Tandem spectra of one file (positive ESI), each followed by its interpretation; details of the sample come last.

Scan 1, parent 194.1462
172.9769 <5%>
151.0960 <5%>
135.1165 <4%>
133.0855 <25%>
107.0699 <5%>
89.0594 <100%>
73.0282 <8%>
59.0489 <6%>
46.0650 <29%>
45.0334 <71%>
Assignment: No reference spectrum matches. No formula scored well. Eluted at 25.8 min.

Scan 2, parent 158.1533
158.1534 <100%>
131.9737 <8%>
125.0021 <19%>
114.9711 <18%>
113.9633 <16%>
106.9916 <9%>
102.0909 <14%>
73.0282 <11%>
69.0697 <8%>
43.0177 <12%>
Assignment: Ion C9H20NO+, likely [M+H]+ of C9H19NO; structure open. Eluted at 25.8 min.

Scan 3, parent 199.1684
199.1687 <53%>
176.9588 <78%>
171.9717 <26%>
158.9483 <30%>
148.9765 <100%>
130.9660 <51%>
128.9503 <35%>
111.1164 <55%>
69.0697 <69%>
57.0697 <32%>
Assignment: Ion C12H23O2+, likely [M+H]+ of C12H22O2; structure open. Eluted at 25.8 min.

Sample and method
Source: Archangium primigenium
Mass spectrometer: Orbitrap Fusion
Method: Orbitrap Fusion
Project: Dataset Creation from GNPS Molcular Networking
